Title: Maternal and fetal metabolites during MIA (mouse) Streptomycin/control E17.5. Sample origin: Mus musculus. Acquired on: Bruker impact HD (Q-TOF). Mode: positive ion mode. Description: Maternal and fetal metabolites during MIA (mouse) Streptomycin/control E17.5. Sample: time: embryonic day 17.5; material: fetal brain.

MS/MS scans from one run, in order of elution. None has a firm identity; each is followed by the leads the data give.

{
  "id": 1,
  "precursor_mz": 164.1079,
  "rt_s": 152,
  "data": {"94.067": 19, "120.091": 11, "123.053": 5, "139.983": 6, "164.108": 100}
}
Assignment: Best ion formula, uncertain: C10H14NO+.

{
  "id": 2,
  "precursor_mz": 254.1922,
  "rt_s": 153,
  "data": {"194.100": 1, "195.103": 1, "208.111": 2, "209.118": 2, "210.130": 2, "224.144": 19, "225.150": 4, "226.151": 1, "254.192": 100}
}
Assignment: Best ion formula, uncertain: C18H24N+. This scan alone may not settle the call. Estimated probability 0.75.

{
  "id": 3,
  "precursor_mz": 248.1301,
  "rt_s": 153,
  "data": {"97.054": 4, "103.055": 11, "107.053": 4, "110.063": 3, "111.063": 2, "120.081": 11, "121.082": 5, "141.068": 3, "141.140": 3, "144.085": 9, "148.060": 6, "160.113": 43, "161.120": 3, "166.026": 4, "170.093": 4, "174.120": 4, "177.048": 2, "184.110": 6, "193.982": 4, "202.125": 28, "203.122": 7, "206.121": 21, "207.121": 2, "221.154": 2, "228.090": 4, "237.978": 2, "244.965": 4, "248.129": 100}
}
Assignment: Ion C14H18NO3+, likely [M+H]+ of C14H17NO3; structure open. This scan alone may not settle the call. Estimated probability 0.72.
Possible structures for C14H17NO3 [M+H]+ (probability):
2-(4-oxopent-2-en-2-ylamino)-3-phenylpropanoic acid, CC(=O)C=C(C)NC(Cc1ccccc1)C(=O)O 0.12
something else 0.88

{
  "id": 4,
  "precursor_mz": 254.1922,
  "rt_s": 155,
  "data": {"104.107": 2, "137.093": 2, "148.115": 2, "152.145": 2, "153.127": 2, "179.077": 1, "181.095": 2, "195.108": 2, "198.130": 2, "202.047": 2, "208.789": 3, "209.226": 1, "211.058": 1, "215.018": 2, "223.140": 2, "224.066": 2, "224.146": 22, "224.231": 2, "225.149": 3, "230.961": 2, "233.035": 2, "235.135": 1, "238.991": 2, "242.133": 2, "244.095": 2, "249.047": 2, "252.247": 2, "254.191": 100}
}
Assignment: Best ion formula, uncertain: C18H24N+. This scan alone may not settle the call. Estimated probability 0.78.

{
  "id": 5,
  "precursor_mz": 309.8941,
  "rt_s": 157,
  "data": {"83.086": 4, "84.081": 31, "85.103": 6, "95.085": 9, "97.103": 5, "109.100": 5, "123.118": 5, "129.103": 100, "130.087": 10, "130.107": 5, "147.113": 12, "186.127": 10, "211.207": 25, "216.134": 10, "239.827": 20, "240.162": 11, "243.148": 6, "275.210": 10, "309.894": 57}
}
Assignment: Fragments with one fitting formula: 85.103 C6H13+, 84.081 C5H10N+. Often a marker: 84.081 (lysine or pipecolate immonium); isomers are possible.

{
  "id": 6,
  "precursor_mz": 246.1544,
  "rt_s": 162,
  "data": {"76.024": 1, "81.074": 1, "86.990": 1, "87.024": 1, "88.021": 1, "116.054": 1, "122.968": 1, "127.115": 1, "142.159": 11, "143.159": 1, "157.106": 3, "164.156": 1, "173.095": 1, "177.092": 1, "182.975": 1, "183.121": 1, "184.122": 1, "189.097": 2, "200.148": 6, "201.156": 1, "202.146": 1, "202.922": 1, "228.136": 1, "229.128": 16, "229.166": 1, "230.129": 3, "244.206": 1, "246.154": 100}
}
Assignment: Tentatively 2-octyl-1,3-thiazolidine-4-carboxylic acid, CCCCCCCCC1NC(C(=O)O)CS1 (C12H23NO2S, [M+H]+). Likely class: Carboxylic acids and derivatives. Estimated probability 0.59.
Possible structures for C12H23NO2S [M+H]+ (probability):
2-octyl-1,3-thiazolidine-4-carboxylic acid, CCCCCCCCC1NC(C(=O)O)CS1 0.59
something else 0.41

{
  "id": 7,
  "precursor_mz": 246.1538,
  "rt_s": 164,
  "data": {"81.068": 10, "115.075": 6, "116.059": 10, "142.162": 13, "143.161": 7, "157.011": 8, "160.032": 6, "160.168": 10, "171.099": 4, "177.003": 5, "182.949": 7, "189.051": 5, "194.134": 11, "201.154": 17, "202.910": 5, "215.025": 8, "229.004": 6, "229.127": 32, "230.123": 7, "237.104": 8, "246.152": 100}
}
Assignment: Composition C12H24NO2S+; not identified further. This scan alone may not settle the call.

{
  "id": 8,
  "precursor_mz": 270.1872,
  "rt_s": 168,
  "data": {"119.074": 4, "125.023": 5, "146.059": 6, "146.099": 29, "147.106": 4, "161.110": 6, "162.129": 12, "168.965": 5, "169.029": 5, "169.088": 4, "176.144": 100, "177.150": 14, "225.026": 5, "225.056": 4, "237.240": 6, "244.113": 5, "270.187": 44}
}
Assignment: Tentative formulas, best first: C18H24NO+, score 0.41. Fragments with one fitting formula: 162.129 C11H16N+.

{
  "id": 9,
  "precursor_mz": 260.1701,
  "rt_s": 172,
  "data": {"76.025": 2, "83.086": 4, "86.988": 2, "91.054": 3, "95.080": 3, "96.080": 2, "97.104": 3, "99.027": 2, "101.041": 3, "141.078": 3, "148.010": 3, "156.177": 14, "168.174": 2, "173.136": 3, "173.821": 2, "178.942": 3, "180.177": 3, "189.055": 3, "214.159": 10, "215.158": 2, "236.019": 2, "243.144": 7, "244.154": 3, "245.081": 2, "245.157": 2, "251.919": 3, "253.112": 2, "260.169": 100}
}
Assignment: Mass differences fit NH3 to 243.144. Fragments with one fitting formula: 156.177 C10H22N+, 83.086 C6H11+.

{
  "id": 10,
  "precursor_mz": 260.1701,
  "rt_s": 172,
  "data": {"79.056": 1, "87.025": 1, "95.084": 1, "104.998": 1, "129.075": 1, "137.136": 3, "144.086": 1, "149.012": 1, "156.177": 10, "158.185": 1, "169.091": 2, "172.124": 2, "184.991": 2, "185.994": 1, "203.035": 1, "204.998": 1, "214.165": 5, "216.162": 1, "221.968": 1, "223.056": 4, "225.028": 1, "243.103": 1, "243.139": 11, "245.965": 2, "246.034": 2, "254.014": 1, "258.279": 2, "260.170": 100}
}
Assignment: Mass differences fit CH2O2 to 214.165. Fragments with one fitting formula: 156.177 C10H22N+.

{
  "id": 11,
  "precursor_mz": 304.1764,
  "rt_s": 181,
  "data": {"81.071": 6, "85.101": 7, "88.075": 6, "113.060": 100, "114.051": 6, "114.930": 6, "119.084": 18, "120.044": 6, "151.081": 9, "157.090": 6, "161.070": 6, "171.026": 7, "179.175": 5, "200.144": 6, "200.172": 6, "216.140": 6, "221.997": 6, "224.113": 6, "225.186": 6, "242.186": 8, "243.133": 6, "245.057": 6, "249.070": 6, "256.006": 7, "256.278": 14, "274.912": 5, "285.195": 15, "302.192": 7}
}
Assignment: Ion C14H26NO6+, likely [M+NH4]+ of C14H22O6; structure open. This scan alone may not settle the call. Estimated probability 0.90.
Possible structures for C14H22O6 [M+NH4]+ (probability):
C=C(C)C(=O)OCCOCCOCCOC(=O)C(=C)C 0.45
CC=CC(=O)OCCOCCOCCOC(=O)C=CC 0.04
something else 0.51

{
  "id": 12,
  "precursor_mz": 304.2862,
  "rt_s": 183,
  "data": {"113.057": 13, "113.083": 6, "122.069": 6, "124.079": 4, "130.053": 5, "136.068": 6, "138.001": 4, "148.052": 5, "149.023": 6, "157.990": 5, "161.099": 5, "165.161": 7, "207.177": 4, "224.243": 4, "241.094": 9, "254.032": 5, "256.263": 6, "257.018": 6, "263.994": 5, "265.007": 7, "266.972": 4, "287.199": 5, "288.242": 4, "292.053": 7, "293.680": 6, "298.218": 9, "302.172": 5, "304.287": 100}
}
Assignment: Best ion formula, uncertain: C17H38NO3+. This scan alone may not settle the call.

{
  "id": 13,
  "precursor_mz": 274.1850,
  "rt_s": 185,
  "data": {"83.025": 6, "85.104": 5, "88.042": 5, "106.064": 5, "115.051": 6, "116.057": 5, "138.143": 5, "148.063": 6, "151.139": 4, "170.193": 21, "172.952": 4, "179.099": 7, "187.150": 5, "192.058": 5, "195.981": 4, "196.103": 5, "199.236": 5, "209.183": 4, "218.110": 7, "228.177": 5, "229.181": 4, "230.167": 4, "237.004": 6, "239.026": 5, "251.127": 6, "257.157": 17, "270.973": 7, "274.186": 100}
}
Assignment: Fragments with one fitting formula: 170.193 C11H24N+.

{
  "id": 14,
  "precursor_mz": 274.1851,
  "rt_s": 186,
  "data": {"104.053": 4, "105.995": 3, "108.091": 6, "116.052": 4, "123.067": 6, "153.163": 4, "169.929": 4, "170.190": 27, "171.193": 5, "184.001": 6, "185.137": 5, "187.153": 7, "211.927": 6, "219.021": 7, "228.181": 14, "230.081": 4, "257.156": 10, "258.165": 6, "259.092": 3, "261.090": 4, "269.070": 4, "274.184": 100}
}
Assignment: Mass differences fit CH2O2 to 228.181. Fragments with one fitting formula: 170.190 C11H24N+.

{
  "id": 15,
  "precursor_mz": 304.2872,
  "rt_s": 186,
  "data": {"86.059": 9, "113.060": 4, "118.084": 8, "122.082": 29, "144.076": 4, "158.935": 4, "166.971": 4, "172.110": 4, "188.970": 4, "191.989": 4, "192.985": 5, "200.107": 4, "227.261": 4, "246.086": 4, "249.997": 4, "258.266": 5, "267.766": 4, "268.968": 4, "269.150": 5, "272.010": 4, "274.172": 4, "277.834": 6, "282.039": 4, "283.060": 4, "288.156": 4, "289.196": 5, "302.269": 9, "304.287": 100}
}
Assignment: Best ion formula, uncertain: C17H38NO3+. This scan alone may not settle the call.
